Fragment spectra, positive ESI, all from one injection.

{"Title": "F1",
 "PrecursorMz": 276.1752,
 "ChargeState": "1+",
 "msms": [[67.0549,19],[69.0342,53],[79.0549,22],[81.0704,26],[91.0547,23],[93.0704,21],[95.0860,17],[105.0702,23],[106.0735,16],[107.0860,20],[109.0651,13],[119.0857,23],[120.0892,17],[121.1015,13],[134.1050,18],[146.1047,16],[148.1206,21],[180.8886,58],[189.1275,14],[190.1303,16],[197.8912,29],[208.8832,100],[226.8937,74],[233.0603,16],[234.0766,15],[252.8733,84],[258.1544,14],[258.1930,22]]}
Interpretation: The ion is C20H22N+. A better scan would help confirm this. Some main peaks are unassigned, so the spectrum may be mixed. Retention 266 s.

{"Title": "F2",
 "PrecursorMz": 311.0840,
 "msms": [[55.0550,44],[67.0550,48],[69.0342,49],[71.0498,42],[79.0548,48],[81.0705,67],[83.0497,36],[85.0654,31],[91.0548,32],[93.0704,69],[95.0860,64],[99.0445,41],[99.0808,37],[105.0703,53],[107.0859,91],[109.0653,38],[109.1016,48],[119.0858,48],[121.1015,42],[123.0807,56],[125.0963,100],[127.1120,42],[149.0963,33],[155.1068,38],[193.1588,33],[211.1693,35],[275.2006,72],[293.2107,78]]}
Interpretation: Fragments with one fitting formula: 119.0858 C9H11+, 109.1016 C8H13+, 107.0859 C8H11+, 105.0703 C8H9+, 95.0860 C7H11+, 93.0704 C7H9+, 91.0548 C7H7+, 85.0654 C5H9O+, 83.0497 C5H7O+, 81.0705 C6H9+, 79.0548 C6H7+, 71.0498 C4H7O+, 69.0342 C4H5O+, 67.0550 C5H7+, 55.0550 C4H7+. Possible markers: 91.0548 (benzyl or tropylium). Retention 266 s.

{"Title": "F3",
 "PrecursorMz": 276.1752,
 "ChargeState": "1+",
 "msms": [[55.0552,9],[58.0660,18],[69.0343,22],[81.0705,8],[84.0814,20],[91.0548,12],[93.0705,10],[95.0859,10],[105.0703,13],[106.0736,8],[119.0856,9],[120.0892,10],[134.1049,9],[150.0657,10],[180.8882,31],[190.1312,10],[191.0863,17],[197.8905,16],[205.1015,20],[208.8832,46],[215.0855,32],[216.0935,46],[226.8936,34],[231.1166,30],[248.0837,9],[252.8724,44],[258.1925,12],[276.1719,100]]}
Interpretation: Neutral losses: C2H7N to 231.1166. Fragments with one fitting formula: 119.0856 C9H11+, 105.0703 C8H9+, 95.0859 C7H11+, 93.0705 C7H9+, 91.0548 C7H7+, 84.0814 C5H10N+, 81.0705 C6H9+, 69.0343 C4H5O+, 58.0660 C3H8N+, 55.0552 C4H7+. Possible markers: 91.0548 (benzyl or tropylium), 84.0814 (lysine or pipecolate immonium). Retention 267 s.

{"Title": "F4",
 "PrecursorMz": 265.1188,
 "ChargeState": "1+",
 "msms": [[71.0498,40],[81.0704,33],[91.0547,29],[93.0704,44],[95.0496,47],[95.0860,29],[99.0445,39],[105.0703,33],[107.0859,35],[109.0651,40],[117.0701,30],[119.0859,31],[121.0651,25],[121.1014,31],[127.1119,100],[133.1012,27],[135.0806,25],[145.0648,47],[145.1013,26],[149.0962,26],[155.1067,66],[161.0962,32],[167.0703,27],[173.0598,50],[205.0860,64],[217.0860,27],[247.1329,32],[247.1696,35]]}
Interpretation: The ion is C13H17N2O4+. A better scan would help confirm this. Confidence 0.98. Retention 266 s.
Annotated peaks: 205.0860: C12H13O3+ (CH4N2O lost) | 173.0598: C11H9O2+ (C2H8N2O2 lost) | 167.0703: C9H11O3+ (C4H6N2O lost) | 161.0962: C11H13O+ | 155.1067: C9H15O2+ | 149.0962: C10H13O+ | 145.1013: C11H13+ | 145.0648: C10H9O+ | 135.0806: C9H11O+ | 133.1012: C10H13+ | 121.1014: C9H13+ | 121.0651: C8H9O+ | 119.0859: C9H11+ | 117.0701: C9H9+ | 109.0651: C7H9O+ | 107.0859: C8H11+ | 105.0703: C8H9+ | 99.0445: C5H7O2+ | 95.0860: C7H11+ | 95.0496: C6H7O+ | 93.0704: C7H9+ | 91.0547: C7H7+ | 81.0704: C6H9+ | 71.0498: C4H7O+

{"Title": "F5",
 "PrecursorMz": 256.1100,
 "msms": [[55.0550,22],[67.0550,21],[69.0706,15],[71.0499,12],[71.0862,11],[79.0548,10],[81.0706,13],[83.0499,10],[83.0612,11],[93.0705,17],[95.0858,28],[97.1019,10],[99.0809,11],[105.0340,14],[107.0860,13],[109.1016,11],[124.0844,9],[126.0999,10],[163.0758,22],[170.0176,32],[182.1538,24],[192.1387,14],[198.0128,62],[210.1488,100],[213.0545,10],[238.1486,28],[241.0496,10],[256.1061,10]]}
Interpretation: Tentative composition C13H19ClNO2+. The call may need more than this one scan. Retention 267 s.

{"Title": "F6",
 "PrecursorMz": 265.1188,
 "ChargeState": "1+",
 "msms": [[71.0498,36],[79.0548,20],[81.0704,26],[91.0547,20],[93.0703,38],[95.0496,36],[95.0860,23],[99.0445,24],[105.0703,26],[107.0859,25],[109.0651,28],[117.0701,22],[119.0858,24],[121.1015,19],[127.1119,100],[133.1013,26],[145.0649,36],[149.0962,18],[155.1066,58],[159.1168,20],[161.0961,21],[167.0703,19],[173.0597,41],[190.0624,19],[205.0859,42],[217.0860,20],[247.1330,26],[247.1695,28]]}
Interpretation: The ion is C13H17N2O4+. A better scan would help confirm this. Confidence 0.98. Retention 265 s.
Annotated peaks: 205.0859: C12H13O3+ (CH4N2O lost) | 190.0624: C11H10O3+• | 173.0597: C11H9O2+ (C2H8N2O2 lost) | 167.0703: C9H11O3+ (C4H6N2O lost) | 161.0961: C11H13O+ | 159.1168: C12H15+ | 155.1066: C9H15O2+ | 149.0962: C10H13O+ | 145.0649: C10H9O+ | 133.1013: C10H13+ | 121.1015: C9H13+ | 119.0858: C9H11+ | 117.0701: C9H9+ | 109.0651: C7H9O+ | 107.0859: C8H11+ | 105.0703: C8H9+ | 99.0445: C5H7O2+ | 95.0860: C7H11+ | 95.0496: C6H7O+ | 93.0703: C7H9+ | 91.0547: C7H7+ | 81.0704: C6H9+ | 79.0548: C6H7+ | 71.0498: C4H7O+

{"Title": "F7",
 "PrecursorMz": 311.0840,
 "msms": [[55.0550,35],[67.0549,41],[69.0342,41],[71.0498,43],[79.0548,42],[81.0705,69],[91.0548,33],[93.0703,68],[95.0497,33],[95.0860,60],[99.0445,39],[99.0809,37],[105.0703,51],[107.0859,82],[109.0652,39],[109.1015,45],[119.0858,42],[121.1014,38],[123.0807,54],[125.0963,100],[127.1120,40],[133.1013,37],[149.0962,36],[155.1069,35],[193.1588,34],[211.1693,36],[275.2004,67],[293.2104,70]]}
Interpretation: Tentatively Sulfadimethoxine, COc1cc(NS(=O)(=O)c2ccc(N)cc2)nc(OC)n1 or a related isomer (C12H14N4O4S, [M+H]+). A better scan would help confirm this. Confidence 0.58. Retention 267 s.
Annotated peaks: 155.1069: C9H15O2+ | 149.0962: C10H13O+ | 133.1013: C10H13+ | 125.0963: C8H13O+ | 123.0807: C8H11O+ | 121.1014: C9H13+ | 119.0858: C9H11+ | 109.1015: C8H13+ | 109.0652: C7H9O+ | 107.0859: C8H11+ | 105.0703: C8H9+ | 99.0809: C6H11O+ | 99.0445: C5H7O2+ | 95.0860: C7H11+ | 95.0497: C6H7O+ | 93.0703: C7H9+ | 91.0548: C7H7+ | 81.0705: C6H9+ | 79.0548: C6H7+ | 71.0498: C4H7O+ | 69.0342: C4H5O+ | 67.0549: C5H7+ | 55.0550: C4H7+
Possible structures for C12H14N4O4S [M+H]+ (probability): Sulfadimethoxine, COc1cc(NS(=O)(=O)c2ccc(N)cc2)nc(OC)n1 (20%) | Sulfadoxine, COc1ncnc(NS(=O)(=O)c2ccc(N)cc2)c1OC (6%) | none of these (74%)

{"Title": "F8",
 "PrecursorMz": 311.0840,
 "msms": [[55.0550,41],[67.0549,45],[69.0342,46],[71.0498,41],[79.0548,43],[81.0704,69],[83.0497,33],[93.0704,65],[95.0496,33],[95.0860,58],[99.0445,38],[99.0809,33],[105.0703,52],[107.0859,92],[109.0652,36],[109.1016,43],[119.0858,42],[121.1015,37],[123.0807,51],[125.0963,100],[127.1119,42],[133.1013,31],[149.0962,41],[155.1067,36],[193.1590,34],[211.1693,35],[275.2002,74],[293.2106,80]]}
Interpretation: Fragments with one fitting formula: 119.0858 C9H11+, 109.1016 C8H13+, 107.0859 C8H11+, 105.0703 C8H9+, 95.0860 C7H11+, 93.0704 C7H9+, 81.0704 C6H9+, 79.0548 C6H7+, 71.0498 C4H7O+, 69.0342 C4H5O+, 67.0549 C5H7+, 55.0550 C4H7+. Retention 265 s.

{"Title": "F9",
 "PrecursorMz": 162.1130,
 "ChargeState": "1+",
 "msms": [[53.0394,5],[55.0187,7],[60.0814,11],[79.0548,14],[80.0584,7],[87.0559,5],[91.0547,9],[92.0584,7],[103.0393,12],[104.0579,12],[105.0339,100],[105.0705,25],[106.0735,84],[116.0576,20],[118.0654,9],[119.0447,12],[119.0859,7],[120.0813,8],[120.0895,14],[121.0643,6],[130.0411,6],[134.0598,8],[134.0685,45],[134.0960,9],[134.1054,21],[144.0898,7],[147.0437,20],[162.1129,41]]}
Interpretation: The ion is C7H16NO3+. A better scan would help confirm this. Some main peaks are unassigned, so the spectrum may be mixed. Retention 267 s.

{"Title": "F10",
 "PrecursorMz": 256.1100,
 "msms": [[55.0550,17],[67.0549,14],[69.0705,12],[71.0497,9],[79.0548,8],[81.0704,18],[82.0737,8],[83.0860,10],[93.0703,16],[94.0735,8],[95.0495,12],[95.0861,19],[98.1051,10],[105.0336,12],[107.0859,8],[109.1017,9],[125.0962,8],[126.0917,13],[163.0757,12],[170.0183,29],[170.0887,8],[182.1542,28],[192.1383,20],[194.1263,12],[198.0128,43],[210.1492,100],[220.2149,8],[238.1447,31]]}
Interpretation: Fragments with one fitting formula: 109.1017 C8H13+, 107.0859 C8H11+, 95.0861 C7H11+, 93.0703 C7H9+, 83.0860 C6H11+, 81.0704 C6H9+, 79.0548 C6H7+, 71.0497 C4H7O+, 69.0705 C5H9+, 67.0549 C5H7+, 55.0550 C4H7+. Retention 266 s.

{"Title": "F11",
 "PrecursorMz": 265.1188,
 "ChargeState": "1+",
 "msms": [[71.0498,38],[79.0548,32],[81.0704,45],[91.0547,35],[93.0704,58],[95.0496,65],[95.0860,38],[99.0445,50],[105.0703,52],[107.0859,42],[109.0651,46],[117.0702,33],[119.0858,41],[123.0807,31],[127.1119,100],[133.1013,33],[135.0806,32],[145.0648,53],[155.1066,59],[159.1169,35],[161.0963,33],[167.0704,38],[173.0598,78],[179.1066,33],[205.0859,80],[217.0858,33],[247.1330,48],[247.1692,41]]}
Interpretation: The ion is C13H17N2O4+. Likely class: Carboxylic acids and derivatives. A better scan would help confirm this. Confidence 0.98. Retention 267 s.
Annotated peaks: 205.0859: C12H13O3+ (CH4N2O lost) | 179.1066: C11H15O2+ (C2H2N2O2 lost) | 173.0598: C11H9O2+ (C2H8N2O2 lost) | 167.0704: C9H11O3+ (C4H6N2O lost) | 161.0963: C11H13O+ | 159.1169: C12H15+ | 155.1066: C9H15O2+ | 145.0648: C10H9O+ | 135.0806: C9H11O+ | 133.1013: C10H13+ | 123.0807: C8H11O+ | 119.0858: C9H11+ | 117.0702: C9H9+ | 109.0651: C7H9O+ | 107.0859: C8H11+ | 105.0703: C8H9+ | 99.0445: C5H7O2+ | 95.0860: C7H11+ | 95.0496: C6H7O+ | 93.0704: C7H9+ | 91.0547: C7H7+ | 81.0704: C6H9+ | 79.0548: C6H7+ | 71.0498: C4H7O+

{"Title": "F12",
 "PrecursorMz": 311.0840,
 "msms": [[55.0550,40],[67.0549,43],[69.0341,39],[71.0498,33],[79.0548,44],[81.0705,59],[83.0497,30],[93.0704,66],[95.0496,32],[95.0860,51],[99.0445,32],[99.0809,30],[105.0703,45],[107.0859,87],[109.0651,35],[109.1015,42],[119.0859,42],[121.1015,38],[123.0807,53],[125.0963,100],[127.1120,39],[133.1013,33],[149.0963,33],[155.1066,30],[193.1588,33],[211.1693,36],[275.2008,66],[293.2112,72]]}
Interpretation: Fragments with one fitting formula: 119.0859 C9H11+, 109.1015 C8H13+, 107.0859 C8H11+, 105.0703 C8H9+, 95.0860 C7H11+, 93.0704 C7H9+, 83.0497 C5H7O+, 81.0705 C6H9+, 79.0548 C6H7+, 71.0498 C4H7O+, 69.0341 C4H5O+, 67.0549 C5H7+, 55.0550 C4H7+. Retention 265 s.

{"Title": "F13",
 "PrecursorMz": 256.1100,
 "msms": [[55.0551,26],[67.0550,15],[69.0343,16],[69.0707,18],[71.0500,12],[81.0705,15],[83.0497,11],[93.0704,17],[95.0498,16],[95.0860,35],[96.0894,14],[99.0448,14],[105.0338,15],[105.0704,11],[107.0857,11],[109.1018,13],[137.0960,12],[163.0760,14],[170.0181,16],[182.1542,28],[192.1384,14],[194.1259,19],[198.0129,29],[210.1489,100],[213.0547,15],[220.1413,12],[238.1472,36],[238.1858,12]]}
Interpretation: Fragments with one fitting formula: 109.1018 C8H13+, 107.0857 C8H11+, 105.0704 C8H9+, 99.0448 C5H7O2+, 95.0860 C7H11+, 95.0498 C6H7O+, 93.0704 C7H9+, 81.0705 C6H9+, 71.0500 C4H7O+, 69.0707 C5H9+, 69.0343 C4H5O+, 67.0550 C5H7+, 55.0551 C4H7+. Retention 265 s.

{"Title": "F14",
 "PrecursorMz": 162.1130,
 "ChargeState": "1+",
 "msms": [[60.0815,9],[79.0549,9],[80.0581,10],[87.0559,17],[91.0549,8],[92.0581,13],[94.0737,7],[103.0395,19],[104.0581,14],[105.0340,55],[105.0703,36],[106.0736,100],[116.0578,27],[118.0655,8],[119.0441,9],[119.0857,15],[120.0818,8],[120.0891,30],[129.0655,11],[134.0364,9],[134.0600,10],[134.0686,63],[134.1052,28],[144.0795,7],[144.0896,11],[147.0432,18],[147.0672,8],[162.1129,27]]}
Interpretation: The ion is C7H16NO3+. A better scan would help confirm this. Some main peaks are unassigned, so the spectrum may be mixed. Retention 265 s.

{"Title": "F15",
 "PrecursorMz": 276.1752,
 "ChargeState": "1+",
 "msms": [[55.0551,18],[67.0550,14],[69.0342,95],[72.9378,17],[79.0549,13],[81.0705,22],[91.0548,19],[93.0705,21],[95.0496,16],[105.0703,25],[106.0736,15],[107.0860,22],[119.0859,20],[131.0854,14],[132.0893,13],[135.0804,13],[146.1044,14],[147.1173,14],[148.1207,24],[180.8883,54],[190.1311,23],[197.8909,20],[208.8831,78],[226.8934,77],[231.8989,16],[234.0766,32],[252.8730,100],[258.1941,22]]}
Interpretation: The ion is C20H22N+. A better scan would help confirm this. Some main peaks are unassigned, so the spectrum may be mixed. Retention 265 s.

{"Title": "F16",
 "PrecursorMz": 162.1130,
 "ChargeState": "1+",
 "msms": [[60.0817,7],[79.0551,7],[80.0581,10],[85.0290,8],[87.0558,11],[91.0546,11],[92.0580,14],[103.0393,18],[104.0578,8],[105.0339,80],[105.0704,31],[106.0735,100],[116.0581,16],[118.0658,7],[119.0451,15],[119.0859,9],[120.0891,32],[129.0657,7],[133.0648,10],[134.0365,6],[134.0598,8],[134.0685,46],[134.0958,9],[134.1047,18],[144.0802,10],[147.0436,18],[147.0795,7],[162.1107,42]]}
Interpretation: The ion is C7H16NO3+. A better scan would help confirm this. Some main peaks are unassigned, so the spectrum may be mixed. Retention 266 s.

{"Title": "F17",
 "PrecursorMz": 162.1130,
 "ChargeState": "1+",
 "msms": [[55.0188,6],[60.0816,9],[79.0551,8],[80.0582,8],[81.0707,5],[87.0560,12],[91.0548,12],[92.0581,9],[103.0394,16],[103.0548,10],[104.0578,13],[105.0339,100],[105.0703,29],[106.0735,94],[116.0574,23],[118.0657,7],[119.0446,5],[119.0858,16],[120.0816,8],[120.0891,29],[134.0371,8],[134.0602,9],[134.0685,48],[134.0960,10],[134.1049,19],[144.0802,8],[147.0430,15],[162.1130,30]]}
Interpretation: The ion is C7H16NO3+. A better scan would help confirm this. Some main peaks are unassigned, so the spectrum may be mixed. Retention 266 s.

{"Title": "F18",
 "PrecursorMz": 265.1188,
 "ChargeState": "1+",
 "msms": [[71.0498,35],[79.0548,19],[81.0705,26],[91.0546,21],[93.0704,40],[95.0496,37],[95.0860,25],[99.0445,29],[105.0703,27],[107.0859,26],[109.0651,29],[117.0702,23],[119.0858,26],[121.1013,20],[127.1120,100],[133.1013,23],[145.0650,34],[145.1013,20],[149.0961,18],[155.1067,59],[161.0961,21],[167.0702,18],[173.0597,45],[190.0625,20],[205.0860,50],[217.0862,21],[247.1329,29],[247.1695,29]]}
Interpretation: The ion is C13H17N2O4+. A better scan would help confirm this. Confidence 0.98. Retention 266 s.
Annotated peaks: 205.0860: C12H13O3+ (CH4N2O lost) | 190.0625: C11H10O3+• | 173.0597: C11H9O2+ (C2H8N2O2 lost) | 167.0702: C9H11O3+ (C4H6N2O lost) | 161.0961: C11H13O+ | 155.1067: C9H15O2+ | 149.0961: C10H13O+ | 145.1013: C11H13+ | 145.0650: C10H9O+ | 133.1013: C10H13+ | 121.1013: C9H13+ | 119.0858: C9H11+ | 117.0702: C9H9+ | 109.0651: C7H9O+ | 107.0859: C8H11+ | 105.0703: C8H9+ | 99.0445: C5H7O2+ | 95.0860: C7H11+ | 95.0496: C6H7O+ | 93.0704: C7H9+ | 91.0546: C7H7+ | 81.0705: C6H9+ | 79.0548: C6H7+ | 71.0498: C4H7O+

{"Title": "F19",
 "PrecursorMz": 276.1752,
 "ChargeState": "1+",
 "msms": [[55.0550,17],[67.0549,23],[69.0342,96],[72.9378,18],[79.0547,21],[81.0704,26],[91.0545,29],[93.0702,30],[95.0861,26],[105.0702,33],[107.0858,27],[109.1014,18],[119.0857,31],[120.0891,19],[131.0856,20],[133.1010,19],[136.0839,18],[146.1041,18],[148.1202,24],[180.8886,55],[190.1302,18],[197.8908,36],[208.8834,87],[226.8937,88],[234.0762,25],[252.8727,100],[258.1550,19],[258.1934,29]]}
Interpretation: The ion is C20H22N+. A better scan would help confirm this. Some main peaks are unassigned, so the spectrum may be mixed. Retention 265 s.

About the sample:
Source given for the study: chemicals
MS platform: Q Exactive Plus
Preparation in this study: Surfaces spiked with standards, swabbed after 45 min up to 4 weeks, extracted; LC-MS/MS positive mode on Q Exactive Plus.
Time: 2880 min
Dose: 0.0001 uM
Setting: Metal surface
Material: hydroxybupropion
Dataset: Swabbing Project Massive Documents data
